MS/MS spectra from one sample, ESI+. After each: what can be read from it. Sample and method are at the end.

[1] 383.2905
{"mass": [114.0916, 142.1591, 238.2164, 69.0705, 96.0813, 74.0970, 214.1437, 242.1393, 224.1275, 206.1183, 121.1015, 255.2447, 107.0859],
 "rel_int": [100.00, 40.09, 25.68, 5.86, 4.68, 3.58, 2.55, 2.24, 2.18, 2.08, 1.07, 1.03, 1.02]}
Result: Tentative composition C21H39N2O4+. RT = 8.6 min.
Peaks:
  69.0705 C5H9+
  96.0813 C6H10N+
  114.0916 C6H12NO+
  142.1591 C9H20N+
  238.2164 C15H28NO+ (C6H11NO3 lost)

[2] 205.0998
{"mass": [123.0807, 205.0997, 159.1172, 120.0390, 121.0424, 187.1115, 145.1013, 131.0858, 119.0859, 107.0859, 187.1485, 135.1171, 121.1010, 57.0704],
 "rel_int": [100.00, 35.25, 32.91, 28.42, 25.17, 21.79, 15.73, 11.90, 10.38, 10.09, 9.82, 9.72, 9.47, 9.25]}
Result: By mass alone: 131.0858 C10H11+, 57.0704 C4H9+. RT = 8.8 min

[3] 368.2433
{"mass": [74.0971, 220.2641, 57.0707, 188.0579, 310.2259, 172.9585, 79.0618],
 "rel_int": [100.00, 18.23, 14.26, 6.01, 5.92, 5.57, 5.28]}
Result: Tentative composition C20H34NO5+. RT = 8.6 min.
Peaks:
  57.0707 C4H9+
  74.0971 C4H12N+

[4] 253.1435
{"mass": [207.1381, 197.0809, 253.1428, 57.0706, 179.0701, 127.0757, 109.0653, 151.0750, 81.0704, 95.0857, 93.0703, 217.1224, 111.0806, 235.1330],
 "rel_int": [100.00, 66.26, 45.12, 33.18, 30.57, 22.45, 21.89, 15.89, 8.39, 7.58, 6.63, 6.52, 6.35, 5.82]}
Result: C14H21O4+; most likely C14H20O4 as [M+H]+. No structure assigned. RT = 7.4 min.
Peaks:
  57.0706 C4H9+ (C10H12O4 lost)
  81.0704 C6H9+ (C8H12O4 lost)
  93.0703 C7H9+ (C7H12O4 lost)
  95.0857 C7H11+ (C7H10O4 lost)
  109.0653 C7H9O+ (C7H12O3 lost)
  111.0806 C7H11O+ (C7H10O3 lost)
  127.0757 C7H11O2+ (C7H10O2 lost)
  151.0750 C9H11O2+ (C5H10O2 lost)
  179.0701 C10H11O3+ (C4H10O lost)
  197.0809 C10H13O4+ (C4H8 lost)
  207.1381 C13H19O2+ (CH2O2 lost)
  217.1224 C14H17O2+ (2 H2O lost)
  235.1330 C14H19O3+ (H2O lost)
  253.1428 C14H21O4+ (precursor)

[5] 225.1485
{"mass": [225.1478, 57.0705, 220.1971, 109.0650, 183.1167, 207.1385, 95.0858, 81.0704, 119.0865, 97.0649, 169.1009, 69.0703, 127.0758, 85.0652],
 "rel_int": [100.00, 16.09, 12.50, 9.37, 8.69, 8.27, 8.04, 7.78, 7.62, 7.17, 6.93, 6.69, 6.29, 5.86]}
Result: C13H21O3+; most likely C13H20O3 as [M+H]+. No structure assigned. RT = 8.8 min.
Peaks:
  57.0705 C4H9+ (C9H12O3 lost)
  69.0703 C5H9+ (C8H12O3 lost)
  81.0704 C6H9+ (C7H12O3 lost)
  85.0652 C5H9O+ (C8H12O2 lost)
  95.0858 C7H11+ (C6H10O3 lost)
  97.0649 C6H9O+ (C7H12O2 lost)
  109.0650 C7H9O+ (C6H12O2 lost)
  119.0865 C9H11+ (C4H10O3 lost)
  127.0758 C7H11O2+ (C6H10O lost)
  207.1385 C13H19O2+ (H2O lost)
  225.1478 C13H21O3+ (precursor)

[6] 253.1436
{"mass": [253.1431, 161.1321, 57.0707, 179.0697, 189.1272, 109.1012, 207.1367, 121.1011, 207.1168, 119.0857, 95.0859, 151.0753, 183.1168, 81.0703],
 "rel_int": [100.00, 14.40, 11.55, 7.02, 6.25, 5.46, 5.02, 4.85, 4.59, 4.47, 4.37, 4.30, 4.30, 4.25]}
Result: C14H21O4+; most likely C14H20O4 as [M+H]+. No structure assigned. RT = 8.5 min.
Possible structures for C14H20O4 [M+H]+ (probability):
  0.44 CC(C)=CCCC1=CCC(C(=O)O)C(C(=O)O)C1
  0.05 CCC(C)C(=O)C1=C(O)C(C)=C(O)C(C)(C)C1=O
  0.51 other
Peaks:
  57.0707 C4H9+ (C10H12O4 lost)
  81.0703 C6H9+ (C8H12O4 lost)
  95.0859 C7H11+ (C7H10O4 lost)
  109.1012 C8H13+ (C6H8O4 lost)
  119.0857 C9H11+ (C5H10O4 lost)
  121.1011 C9H13+ (C5H8O4 lost)
  151.0753 C9H11O2+ (C5H10O2 lost)
  161.1321 C12H17+ (C2H4O4 lost)
  189.1272 C13H17O+ (CH2O2 + H2O lost)
  253.1431 C14H21O4+ (precursor)

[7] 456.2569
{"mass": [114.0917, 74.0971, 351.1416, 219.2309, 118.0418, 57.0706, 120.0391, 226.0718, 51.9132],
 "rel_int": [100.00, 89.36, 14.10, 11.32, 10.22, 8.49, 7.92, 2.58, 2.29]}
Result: Tentative composition C21H39NNaO8+. Another ion of the same compound would help confirm this. RT = 7.7 min.
Peaks:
  57.0706 C4H9+
  74.0971 C4H12N+
  114.0917 C6H12NO+
  118.0418 C8H6O+•

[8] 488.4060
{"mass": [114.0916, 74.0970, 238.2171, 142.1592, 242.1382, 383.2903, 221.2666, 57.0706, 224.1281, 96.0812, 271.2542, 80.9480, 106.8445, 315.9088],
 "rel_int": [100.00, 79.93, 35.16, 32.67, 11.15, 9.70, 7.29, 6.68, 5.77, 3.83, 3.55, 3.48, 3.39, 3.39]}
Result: Tentative formulas, best first: C26H54N3O5+ (60% of fragment height). The first would be C26H53N3O5 as [M+H]+. Under C26H54N3O5+: fragments: 238.2171 C15H28NO+, 224.1281 C12H18NO3+, 142.1592 C9H20N+, 114.0916 C6H12NO+, 74.0970 C4H12N+, 57.0706 C4H9+. RT = 8.6 min

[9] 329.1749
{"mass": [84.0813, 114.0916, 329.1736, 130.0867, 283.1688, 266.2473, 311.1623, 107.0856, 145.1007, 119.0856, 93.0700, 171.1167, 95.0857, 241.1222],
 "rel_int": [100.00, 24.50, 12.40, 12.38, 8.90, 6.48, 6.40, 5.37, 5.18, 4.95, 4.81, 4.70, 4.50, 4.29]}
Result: By mass alone: 130.0867 C6H12NO2+, 114.0916 C6H12NO+, 107.0856 C8H11+, 84.0813 C5H10N+. RT = 7.4 min

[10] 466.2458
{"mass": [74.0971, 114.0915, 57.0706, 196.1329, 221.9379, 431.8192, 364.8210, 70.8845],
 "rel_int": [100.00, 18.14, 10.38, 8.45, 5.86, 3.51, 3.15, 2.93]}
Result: By mass alone: 114.0915 C6H12NO+, 74.0971 C4H12N+. RT = 7.7 min

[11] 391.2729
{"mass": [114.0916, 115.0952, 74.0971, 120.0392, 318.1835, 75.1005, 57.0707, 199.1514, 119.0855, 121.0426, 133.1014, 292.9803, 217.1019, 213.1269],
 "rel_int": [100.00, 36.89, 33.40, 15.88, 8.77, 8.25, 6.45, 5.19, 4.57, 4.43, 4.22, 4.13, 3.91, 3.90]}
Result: By mass alone: 114.0916 C6H12NO+, 74.0971 C4H12N+. RT = 8.0 min

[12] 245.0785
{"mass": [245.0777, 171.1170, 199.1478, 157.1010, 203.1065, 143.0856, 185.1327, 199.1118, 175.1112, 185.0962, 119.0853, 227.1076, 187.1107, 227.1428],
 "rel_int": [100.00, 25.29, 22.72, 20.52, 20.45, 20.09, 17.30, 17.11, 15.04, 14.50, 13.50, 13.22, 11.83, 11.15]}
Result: By mass alone: 143.0856 C11H11+. RT = 8.2 min

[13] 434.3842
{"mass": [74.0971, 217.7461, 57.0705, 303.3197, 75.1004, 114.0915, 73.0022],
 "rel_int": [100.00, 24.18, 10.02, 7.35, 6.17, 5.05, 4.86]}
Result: Tentative formulas, best first: C24H52NO5+ (56% of fragment height). By mass alone: 114.0915 C6H12NO+, 74.0971 C4H12N+, 57.0705 C4H9+. RT = 9.2 min

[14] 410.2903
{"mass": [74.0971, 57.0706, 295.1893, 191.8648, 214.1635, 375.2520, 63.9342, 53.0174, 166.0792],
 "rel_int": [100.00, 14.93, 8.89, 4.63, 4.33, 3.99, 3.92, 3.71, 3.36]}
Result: The ion is C23H40NO5+. A better scan would help confirm this. RT = 9.1 min.
Peaks:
  57.0706 C4H9+
  74.0971 C4H12N+

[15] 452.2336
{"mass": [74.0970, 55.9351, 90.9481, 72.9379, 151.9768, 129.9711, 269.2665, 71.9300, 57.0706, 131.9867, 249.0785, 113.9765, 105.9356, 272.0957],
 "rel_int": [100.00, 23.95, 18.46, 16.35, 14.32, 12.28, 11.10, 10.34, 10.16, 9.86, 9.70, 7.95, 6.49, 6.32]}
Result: By mass alone: 74.0970 C4H12N+. RT = 9.0 min

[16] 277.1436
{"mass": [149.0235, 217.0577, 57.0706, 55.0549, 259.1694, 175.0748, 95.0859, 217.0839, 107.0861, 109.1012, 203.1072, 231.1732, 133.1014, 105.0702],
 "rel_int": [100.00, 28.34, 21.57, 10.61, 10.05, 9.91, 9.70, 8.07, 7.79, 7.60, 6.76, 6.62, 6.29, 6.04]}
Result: C16H21O4+; most likely C16H20O4 as [M+H]+. No structure assigned. Likely class: Benzene and substituted derivatives. RT = 8.6 min.
Peaks:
  55.0549 C4H7+
  57.0706 C4H9+
  95.0859 C7H11+ (C9H10O4 lost)
  105.0702 C8H9+ (C8H12O4 lost)
  107.0861 C8H11+ (C8H10O4 lost)
  109.1012 C8H13+ (C8H8O4 lost)
  133.1014 C10H13+ (C6H8O4 lost)
  149.0235 C8H5O3+ (C8H16O lost)
  203.1072 C13H15O2+ (C3H6O2 lost)

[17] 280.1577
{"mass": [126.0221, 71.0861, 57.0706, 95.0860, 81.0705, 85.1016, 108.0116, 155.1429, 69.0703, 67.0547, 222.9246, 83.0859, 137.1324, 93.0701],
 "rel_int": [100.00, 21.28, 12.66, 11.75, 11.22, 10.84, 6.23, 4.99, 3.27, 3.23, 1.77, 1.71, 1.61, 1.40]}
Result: C12H26NO4S+; most likely C12H25NO4S as [M+H]+. No structure assigned. Likely class: Fatty Acyls. RT = 8.8 min.
Possible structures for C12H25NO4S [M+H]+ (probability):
  0.30 Tau-C10:0, CCCCCCCCCC(=O)NCCS(=O)(=O)O
  0.70 other
Peaks:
  57.0706 C4H9+
  71.0861 C5H11+
  81.0705 C6H9+ (C6H17NO4S lost)
  85.1016 C6H13+ (C6H13NO4S lost)
  95.0860 C7H11+ (C5H15NO4S lost)
  108.0116 C2H6NO2S+ (C10H20O2 lost)
  126.0221 C2H8NO3S+ (C10H18O lost)
  155.1429 C10H19O+ (C2H7NO3S lost)

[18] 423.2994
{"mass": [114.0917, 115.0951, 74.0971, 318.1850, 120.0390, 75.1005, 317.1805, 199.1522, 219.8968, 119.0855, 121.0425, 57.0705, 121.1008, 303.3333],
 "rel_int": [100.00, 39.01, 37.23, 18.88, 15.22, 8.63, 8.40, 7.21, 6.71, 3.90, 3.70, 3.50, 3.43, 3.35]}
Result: By mass alone: 114.0917 C6H12NO+, 74.0971 C4H12N+. RT = 7.5 min

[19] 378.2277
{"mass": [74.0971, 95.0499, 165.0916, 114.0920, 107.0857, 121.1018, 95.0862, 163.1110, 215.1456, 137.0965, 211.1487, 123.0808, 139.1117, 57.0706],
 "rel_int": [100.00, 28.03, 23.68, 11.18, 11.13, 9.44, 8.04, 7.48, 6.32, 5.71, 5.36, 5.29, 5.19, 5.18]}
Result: Tentative composition C21H32NO5+. RT = 7.6 min.
Peaks:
  57.0706 C4H9+
  74.0971 C4H12N+
  95.0499 C6H7O+
  95.0862 C7H11+
  107.0857 C8H11+
  114.0920 C6H12NO+
  121.1018 C9H13+
  123.0808 C8H11O+
  137.0965 C9H13O+
  139.1117 C9H15O+
  165.0916 C10H13O2+
  211.1487 C16H19+ (C5H13NO5 lost)

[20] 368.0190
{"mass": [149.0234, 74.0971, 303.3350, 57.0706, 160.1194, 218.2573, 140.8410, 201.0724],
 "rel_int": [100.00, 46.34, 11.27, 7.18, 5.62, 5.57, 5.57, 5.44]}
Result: By mass alone: 149.0234 C8H5O3+, 74.0971 C4H12N+. RT = 8.2 min

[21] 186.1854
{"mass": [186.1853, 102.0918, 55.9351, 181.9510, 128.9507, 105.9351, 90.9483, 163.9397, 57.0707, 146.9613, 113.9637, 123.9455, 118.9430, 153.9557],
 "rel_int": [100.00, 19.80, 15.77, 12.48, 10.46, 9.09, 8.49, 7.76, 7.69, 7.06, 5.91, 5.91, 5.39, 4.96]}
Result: C11H24NO+; most likely C11H23NO as [M+H]+. No structure assigned. RT = 7.9 min

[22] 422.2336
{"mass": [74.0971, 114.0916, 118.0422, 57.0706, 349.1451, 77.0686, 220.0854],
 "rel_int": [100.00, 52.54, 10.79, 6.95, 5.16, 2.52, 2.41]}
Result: By mass alone: 114.0916 C6H12NO+, 74.0971 C4H12N+. RT = 8.2 min

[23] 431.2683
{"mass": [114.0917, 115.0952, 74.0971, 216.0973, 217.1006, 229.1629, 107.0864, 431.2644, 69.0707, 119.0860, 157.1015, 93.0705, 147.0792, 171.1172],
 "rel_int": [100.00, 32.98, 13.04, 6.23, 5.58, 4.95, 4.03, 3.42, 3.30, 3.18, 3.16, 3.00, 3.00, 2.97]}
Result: By mass alone: 114.0917 C6H12NO+, 74.0971 C4H12N+. RT = 7.4 min

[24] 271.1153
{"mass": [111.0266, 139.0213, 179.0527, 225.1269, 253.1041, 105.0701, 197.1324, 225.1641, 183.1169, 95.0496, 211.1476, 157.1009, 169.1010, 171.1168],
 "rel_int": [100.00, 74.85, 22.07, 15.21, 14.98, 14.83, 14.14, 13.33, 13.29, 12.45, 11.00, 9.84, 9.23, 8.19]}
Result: C17H19OS+; most likely C17H18OS as [M+H]+. No structure assigned. RT = 7.8 min.
Peaks:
  95.0496 C6H7O+ (C11H12S lost)
  105.0701 C8H9+ (C9H10OS lost)
  111.0266 C6H7S+ (C11H12O lost)
  139.0213 C7H7OS+ (C10H12 lost)
  157.1009 C12H13+ (C5H6OS lost)
  169.1010 C13H13+ (C4H6OS lost)
  171.1168 C13H15+ (C4H4OS lost)
  179.0527 C10H11OS+ (C7H8 lost)
  183.1169 C14H15+ (C3H4OS lost)
  197.1324 C15H17+ (C2H2OS lost)

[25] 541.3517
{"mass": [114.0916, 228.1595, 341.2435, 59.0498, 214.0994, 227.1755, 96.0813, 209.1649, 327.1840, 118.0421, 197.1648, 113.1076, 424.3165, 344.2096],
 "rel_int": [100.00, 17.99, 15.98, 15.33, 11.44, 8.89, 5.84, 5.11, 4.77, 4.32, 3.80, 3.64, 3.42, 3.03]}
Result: By mass alone: 114.0916 C6H12NO+, 96.0813 C6H10N+, 59.0498 C3H7O+. RT = 7.7 min

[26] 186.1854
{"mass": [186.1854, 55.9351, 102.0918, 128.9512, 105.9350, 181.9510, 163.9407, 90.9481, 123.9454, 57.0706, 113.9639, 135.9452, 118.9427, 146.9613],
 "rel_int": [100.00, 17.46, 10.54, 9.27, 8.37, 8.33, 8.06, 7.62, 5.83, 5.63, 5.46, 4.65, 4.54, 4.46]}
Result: C11H24NO+; most likely C11H23NO as [M+H]+. No structure assigned. RT = 8.8 min

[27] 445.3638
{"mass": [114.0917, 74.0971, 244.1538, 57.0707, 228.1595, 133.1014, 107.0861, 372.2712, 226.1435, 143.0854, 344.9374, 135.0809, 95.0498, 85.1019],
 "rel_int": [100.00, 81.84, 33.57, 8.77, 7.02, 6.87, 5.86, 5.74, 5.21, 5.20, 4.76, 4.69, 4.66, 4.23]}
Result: By mass alone: 133.1014 C10H13+, 114.0917 C6H12NO+, 107.0861 C8H11+, 74.0971 C4H12N+. RT = 8.5 min

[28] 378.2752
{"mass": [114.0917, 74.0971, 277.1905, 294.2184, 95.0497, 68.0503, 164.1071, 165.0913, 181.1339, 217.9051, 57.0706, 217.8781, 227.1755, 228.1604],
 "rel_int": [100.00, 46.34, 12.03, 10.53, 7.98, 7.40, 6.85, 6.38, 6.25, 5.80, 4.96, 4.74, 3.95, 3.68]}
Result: Tentative formulas, best first: C21H36N3O3+ (63% of fragment height). The first would be C21H35N3O3 as [M+H]+. Under C21H36N3O3+: assigned ions: 294.2184 C16H28N3O2+, 181.1339 C10H17N2O+, 165.0913 C10H13O2+, 164.1071 C10H14NO+, 114.0917 C6H12NO+, 95.0497 C6H7O+, 74.0971 C4H12N+, 68.0503 C4H6N+, 57.0706 C4H9+. RT = 7.5 min

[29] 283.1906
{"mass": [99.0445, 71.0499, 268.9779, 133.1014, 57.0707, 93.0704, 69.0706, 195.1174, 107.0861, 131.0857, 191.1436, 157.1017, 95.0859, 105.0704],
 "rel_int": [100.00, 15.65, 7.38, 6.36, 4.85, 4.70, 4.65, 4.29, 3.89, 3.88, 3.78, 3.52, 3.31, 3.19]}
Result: C16H27O4+; most likely C16H26O4 as [M+H]+. No structure assigned. RT = 7.4 min.
Peaks:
  57.0707 C4H9+
  69.0706 C5H9+
  71.0499 C4H7O+
  93.0704 C7H9+ (C9H18O4 lost)
  99.0445 C5H7O2+ (C11H20O2 lost)
  133.1014 C10H13+ (C6H14O4 lost)
  195.1174 C15H15+ (CH12O4 lost)

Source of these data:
Source given for the study: environmental samples
Instrument: Q Exactive HF
Preparation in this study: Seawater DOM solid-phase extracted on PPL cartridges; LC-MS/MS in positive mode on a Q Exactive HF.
Sample metadata: extract: PPL solid-phase extraction; setting: incubation experiment E1; material: seawater dissolved organic matter; method: LC-MS/MS positive mode, Q Exactive HF
Project: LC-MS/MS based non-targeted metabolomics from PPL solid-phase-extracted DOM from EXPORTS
